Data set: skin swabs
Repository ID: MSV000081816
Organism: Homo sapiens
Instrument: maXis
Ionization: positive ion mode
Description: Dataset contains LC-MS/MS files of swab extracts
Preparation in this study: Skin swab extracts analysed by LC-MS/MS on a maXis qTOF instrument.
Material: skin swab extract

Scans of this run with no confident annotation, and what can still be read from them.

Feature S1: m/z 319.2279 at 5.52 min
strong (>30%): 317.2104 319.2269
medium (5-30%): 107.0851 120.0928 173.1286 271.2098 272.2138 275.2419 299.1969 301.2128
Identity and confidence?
Best ion formula, uncertain: C20H31O3+.

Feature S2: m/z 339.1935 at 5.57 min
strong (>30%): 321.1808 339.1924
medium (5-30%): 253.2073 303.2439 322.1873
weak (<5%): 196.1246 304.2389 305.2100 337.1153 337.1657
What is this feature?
Ion C20H28NaO3+, likely [M+Na]+ of C20H28O3; structure open. This scan alone may not settle the call. (p = 0.82).
Fragment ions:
339.1924 precursor
321.1808 C20H26NaO2+ loss of H2O
Ranked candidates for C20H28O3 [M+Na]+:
CC(C)(O)c1ccc2c(c1)CCC1C(C)(C(=O)O)CCCC21C (0.16)
CC(C)c1ccc2c(c1)C(O)CC1C(C)(C(=O)O)CCCC21C (0.08)
something else (0.76)

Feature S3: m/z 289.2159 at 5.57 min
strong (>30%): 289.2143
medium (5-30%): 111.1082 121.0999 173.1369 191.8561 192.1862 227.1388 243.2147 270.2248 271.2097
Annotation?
Best ion formula, uncertain: C19H29O2+.

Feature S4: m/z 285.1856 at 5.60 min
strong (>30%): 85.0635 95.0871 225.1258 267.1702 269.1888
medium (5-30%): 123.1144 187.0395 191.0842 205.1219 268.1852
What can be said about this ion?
Best ion formula, uncertain: C19H25O2+. This scan alone may not settle the call.

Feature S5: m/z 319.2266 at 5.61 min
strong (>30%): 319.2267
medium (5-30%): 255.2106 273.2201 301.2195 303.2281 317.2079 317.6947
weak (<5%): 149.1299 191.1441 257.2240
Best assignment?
Ion C20H31O3+, likely [M+H]+ of C20H30O3; structure open.

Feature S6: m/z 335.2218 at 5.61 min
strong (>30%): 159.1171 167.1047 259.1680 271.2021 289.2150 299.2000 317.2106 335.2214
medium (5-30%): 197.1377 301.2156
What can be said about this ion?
Ion C20H31O4+, likely [M+H]+ of C20H30O4; structure open. (p = 0.75).
Fragment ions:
335.2214 precursor
317.2106 C20H29O3+ loss of H2O
299.2000 C20H27O2+ loss of 2 H2O
289.2150 C19H29O2+ loss of CH2O2
271.2021 C19H27O+ loss of CH2O2 + H2O
259.1680 C17H23O2+ loss of C3H8O2
167.1047 C10H15O2+
159.1171 C12H15+

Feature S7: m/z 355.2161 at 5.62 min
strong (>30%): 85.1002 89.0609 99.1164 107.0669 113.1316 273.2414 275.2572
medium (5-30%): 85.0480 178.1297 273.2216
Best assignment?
Best ion formula, uncertain: C16H35O6S+. This ion alone may not settle the call.

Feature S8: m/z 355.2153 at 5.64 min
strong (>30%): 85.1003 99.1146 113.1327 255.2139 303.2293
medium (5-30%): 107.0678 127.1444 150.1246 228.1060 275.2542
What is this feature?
Best ion formula, uncertain: C16H35O6S+. This ion alone may not settle the call. Much of the strong signal is not assigned to this ion.

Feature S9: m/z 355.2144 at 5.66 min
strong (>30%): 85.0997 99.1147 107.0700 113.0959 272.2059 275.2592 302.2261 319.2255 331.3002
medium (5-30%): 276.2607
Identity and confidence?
Best ion formula, uncertain: C16H35O6S+. This scan alone may not settle the call. Much of the strong signal is not assigned to this ion.

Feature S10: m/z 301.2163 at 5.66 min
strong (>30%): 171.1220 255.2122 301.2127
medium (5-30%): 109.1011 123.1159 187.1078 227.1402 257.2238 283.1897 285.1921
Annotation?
Best ion formula, uncertain: C20H29O2+.

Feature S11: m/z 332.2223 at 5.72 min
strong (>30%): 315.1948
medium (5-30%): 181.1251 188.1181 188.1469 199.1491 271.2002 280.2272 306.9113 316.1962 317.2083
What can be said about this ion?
Best ion formula, uncertain: C20H30NO3+. (p = 0.78).
Fragment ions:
315.1948 C20H27O3+ loss of NH3
199.1491 C15H19+

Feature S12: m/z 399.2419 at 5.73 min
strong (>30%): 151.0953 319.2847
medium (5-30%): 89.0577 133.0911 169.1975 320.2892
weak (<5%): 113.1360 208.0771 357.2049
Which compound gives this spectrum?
Ion C18H39O7S+, likely [M+H]+ of C18H38O7S; structure open. This scan alone may not settle the call. (p = 0.89).
Fragment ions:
319.2847 C18H39O4+ loss of SO3
151.0953 C6H15O4+
89.0577 C4H9O2+
Ranked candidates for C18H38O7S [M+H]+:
2-[2-(2-dodecoxyethoxy)ethoxy]ethyl hydrogen sulfate, CCCCCCCCCCCCOCCOCCOCCOS(=O)(=O)O (0.40)
something else (0.60)

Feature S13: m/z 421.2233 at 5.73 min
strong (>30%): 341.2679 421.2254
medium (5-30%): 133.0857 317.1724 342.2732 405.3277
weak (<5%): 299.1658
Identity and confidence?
Best ion formula, uncertain: C18H38NaO7S+. Class: Organic sulfuric acids and derivatives. (p = 0.57).
Fragment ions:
421.2254 precursor
341.2679 C18H38NaO4+ loss of SO3
133.0857 C6H13O3+
Ranked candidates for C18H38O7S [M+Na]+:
2-[2-(2-dodecoxyethoxy)ethoxy]ethyl hydrogen sulfate, CCCCCCCCCCCCOCCOCCOCCOS(=O)(=O)O (0.45)
something else (0.55)

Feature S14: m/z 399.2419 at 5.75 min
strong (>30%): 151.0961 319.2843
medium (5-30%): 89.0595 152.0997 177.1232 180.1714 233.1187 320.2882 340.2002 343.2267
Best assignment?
Ion C18H39O7S+, likely [M+H]+ of C18H38O7S; structure open. This scan alone may not settle the call. (p = 0.89).
Fragment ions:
319.2843 C18H39O4+ loss of SO3
151.0961 C6H15O4+
89.0595 C4H9O2+
Ranked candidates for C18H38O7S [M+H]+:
2-[2-(2-dodecoxyethoxy)ethoxy]ethyl hydrogen sulfate, CCCCCCCCCCCCOCCOCCOCCOS(=O)(=O)O (0.40)
something else (0.60)

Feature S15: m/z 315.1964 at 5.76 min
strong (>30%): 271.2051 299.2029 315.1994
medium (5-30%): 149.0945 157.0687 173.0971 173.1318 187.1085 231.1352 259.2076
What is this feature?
Mass differences fit CO2 to 271.2051. Candidate ion formulas, none certain: C20H27O3+, score 0.79. Under C20H27O3+: main product ions: 271.2051 C19H27O+, 259.2076 C18H27O+, 231.1352 C15H19O2+, 173.1318 C13H17+, 173.0971 C12H13O+, 149.0945 C10H13O+. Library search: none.

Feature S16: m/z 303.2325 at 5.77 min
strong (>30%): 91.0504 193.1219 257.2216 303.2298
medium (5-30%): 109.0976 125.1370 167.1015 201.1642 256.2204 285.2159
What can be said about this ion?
Best ion formula, uncertain: C20H31O2+.

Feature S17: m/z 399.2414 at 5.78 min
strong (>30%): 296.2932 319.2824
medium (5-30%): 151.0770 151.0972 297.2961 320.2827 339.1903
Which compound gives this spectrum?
Ion C18H39O7S+, likely [M+H]+ of C18H38O7S; structure open.

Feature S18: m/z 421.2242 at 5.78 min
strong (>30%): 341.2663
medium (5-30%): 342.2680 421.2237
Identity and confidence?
Best ion formula, uncertain: C18H38NaO7S+. Class: Organic sulfuric acids and derivatives. (p = 0.57).
Fragment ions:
421.2237 precursor
341.2663 C18H38NaO4+ loss of SO3
Ranked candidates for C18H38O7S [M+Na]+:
2-[2-(2-dodecoxyethoxy)ethoxy]ethyl hydrogen sulfate, CCCCCCCCCCCCOCCOCCOCCOS(=O)(=O)O (0.44)
something else (0.56)

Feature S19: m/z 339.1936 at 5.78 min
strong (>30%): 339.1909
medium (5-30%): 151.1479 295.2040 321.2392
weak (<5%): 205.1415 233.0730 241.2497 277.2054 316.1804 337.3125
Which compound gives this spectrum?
Ion formula C20H28NaO3+; adduct and structure open. This ion alone may not settle the call.

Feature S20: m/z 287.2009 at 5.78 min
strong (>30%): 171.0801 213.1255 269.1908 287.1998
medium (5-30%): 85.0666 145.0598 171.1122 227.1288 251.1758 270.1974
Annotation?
Ion C19H27O2+, likely [M+H]+ of C19H26O2; structure open. (p = 0.72).
Fragment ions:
287.1998 precursor
269.1908 C19H25O+ loss of H2O
213.1255 C15H17O+ loss of C4H10O
171.0801 C12H11O+

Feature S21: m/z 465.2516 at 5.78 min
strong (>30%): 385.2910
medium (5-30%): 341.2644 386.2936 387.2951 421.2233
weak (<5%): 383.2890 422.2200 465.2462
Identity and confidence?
Tentatively CCCCCCCCCCCCOCCOCCOCCOCCOS(=O)(=O)O or a related isomer (C20H42O8S, [M+Na]+). This scan alone may not settle the call. (p = 0.55).
Fragment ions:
465.2462 precursor
385.2910 C20H42NaO5+ loss of SO3
341.2644 C18H38NaO4+
Ranked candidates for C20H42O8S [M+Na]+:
CCCCCCCCCCCCOCCOCCOCCOCCOS(=O)(=O)O (0.55)
something else (0.45)

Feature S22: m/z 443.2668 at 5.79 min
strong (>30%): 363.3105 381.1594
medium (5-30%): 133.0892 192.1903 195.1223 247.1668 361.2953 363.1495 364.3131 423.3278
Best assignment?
Likely CCCCCCCCCCCCOCCOCCOCCOCCOS(=O)(=O)O or a close isomer (C20H42O8S, [M+H]+). This scan alone may not settle the call. (p = 0.71).
Fragment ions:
363.3105 C20H43O5+ loss of SO3
361.2953 C20H41O5+ loss of H2O3S
195.1223 C8H19O5+
Ranked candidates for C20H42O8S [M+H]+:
CCCCCCCCCCCCOCCOCCOCCOCCOS(=O)(=O)O (0.71)
something else (0.29)

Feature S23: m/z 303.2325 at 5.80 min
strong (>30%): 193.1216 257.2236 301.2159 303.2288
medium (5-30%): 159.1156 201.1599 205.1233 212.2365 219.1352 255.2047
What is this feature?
Ion formula C20H31O2+; adduct and structure open.

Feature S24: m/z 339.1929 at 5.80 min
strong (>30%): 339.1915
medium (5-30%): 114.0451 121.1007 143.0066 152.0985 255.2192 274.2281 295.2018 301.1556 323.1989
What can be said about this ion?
Ion formula C20H28NaO3+; adduct and structure open. This ion alone may not settle the call.

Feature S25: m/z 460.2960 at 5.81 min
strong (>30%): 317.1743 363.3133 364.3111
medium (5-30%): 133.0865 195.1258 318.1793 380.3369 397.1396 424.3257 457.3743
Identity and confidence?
Ion formula C20H46NO8S+; adduct and structure open. This scan alone may not settle the call.

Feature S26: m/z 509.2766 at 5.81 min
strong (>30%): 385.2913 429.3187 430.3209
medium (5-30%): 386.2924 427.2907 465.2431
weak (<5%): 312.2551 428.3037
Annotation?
Tentatively C12-alkyl-5-ethoxy-sulfate, CCCCCCCCCCCCOCCOCCOCCOCCOCCOS(=O)(=O)O or a related isomer (C22H46O9S, [M+Na]+). This scan alone may not settle the call. (p = 0.62).
Fragment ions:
465.2431 C20H42NaO8S+ loss of C2H4O
429.3187 C22H46NaO6+ loss of SO3
427.2907 C20H43O9+ loss of C2H3NaS
385.2913 C20H42NaO5+
Ranked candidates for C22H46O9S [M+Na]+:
C12-alkyl-5-ethoxy-sulfate, CCCCCCCCCCCCOCCOCCOCCOCCOCCOS(=O)(=O)O (0.62)
something else (0.38)

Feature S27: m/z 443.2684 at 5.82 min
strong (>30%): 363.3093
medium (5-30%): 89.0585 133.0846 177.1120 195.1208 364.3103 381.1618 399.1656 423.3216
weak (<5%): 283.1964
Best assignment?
Likely CCCCCCCCCCCCOCCOCCOCCOCCOS(=O)(=O)O or a close isomer (C20H42O8S, [M+H]+). (p = 0.72).
Fragment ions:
363.3093 C20H43O5+ loss of SO3
177.1120 C8H17O4+
133.0846 C6H13O3+
89.0585 C4H9O2+
Ranked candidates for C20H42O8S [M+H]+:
CCCCCCCCCCCCOCCOCCOCCOCCOS(=O)(=O)O (0.72)
something else (0.28)

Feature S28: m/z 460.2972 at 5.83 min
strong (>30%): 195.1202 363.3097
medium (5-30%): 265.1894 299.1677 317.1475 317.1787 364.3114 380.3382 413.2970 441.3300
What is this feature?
Tentatively CCCCCCCCCCCCOCCOCCOCCOCCOS(=O)(=O)O or a related isomer (C20H42O8S, [M+NH4]+). This scan alone may not settle the call. (p = 0.50).
Fragment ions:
363.3097 C20H43O5+ loss of H3NO3S
299.1677 C12H27O8+
Ranked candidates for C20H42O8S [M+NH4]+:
CCCCCCCCCCCCOCCOCCOCCOCCOS(=O)(=O)O (0.50)
something else (0.50)

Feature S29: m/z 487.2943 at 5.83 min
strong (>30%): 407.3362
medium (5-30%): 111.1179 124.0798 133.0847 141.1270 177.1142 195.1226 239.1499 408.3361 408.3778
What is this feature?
Likely C12-alkyl-5-ethoxy-sulfate, CCCCCCCCCCCCOCCOCCOCCOCCOCCOS(=O)(=O)O or a close isomer (C22H46O9S, [M+H]+). This scan alone may not settle the call. (p = 0.70).
Fragment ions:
407.3362 C22H47O6+ loss of SO3
239.1499 C10H23O6+
195.1226 C8H19O5+
141.1270 C9H17O+
133.0847 C6H13O3+
111.1179 C8H15+
Ranked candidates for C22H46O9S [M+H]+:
C12-alkyl-5-ethoxy-sulfate, CCCCCCCCCCCCOCCOCCOCCOCCOCCOS(=O)(=O)O (0.70)
something else (0.30)

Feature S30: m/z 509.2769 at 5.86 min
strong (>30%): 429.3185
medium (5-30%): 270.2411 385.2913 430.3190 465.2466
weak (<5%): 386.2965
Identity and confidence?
Tentatively C12-alkyl-5-ethoxy-sulfate, CCCCCCCCCCCCOCCOCCOCCOCCOCCOS(=O)(=O)O or a related isomer (C22H46O9S, [M+Na]+). Class: Organic sulfuric acids and derivatives. (p = 0.63).
Fragment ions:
429.3185 C22H46NaO6+ loss of SO3
385.2913 C20H42NaO5+
Ranked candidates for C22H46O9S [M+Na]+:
C12-alkyl-5-ethoxy-sulfate, CCCCCCCCCCCCOCCOCCOCCOCCOCCOS(=O)(=O)O (0.63)
something else (0.37)

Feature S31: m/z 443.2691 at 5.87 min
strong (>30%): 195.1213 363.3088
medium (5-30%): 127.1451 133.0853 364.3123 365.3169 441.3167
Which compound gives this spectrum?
Likely CCCCCCCCCCCCOCCOCCOCCOCCOS(=O)(=O)O or a close isomer (C20H42O8S, [M+H]+). (p = 0.72).
Fragment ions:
363.3088 C20H43O5+ loss of SO3
133.0853 C6H13O3+
Ranked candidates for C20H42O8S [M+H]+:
CCCCCCCCCCCCOCCOCCOCCOCCOS(=O)(=O)O (0.72)
something else (0.28)

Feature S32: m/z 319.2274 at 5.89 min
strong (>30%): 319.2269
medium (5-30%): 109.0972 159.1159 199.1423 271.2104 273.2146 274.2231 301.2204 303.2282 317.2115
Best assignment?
Best ion formula, uncertain: C20H31O3+.

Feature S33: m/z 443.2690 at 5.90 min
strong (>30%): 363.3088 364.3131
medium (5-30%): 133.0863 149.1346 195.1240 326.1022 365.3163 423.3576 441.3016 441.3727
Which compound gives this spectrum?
Likely CCCCCCCCCCCCOCCOCCOCCOCCOS(=O)(=O)O or a close isomer (C20H42O8S, [M+H]+). Class: Organic sulfuric acids and derivatives. This scan alone may not settle the call. (p = 0.71).
Fragment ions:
363.3088 C20H43O5+ loss of SO3
195.1240 C8H19O5+
133.0863 C6H13O3+
Ranked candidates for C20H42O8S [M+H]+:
CCCCCCCCCCCCOCCOCCOCCOCCOS(=O)(=O)O (0.71)
something else (0.29)

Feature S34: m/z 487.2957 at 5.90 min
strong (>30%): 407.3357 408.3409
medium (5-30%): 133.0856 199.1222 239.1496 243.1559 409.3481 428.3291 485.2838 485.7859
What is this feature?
Tentatively C12-alkyl-5-ethoxy-sulfate, CCCCCCCCCCCCOCCOCCOCCOCCOCCOS(=O)(=O)O or a related isomer (C22H46O9S, [M+H]+). Class: Organic sulfuric acids and derivatives. This ion alone may not settle the call. (p = 0.59).
Fragment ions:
407.3357 C22H47O6+ loss of SO3
243.1559 C13H23O4+
239.1496 C10H23O6+
133.0856 C6H13O3+
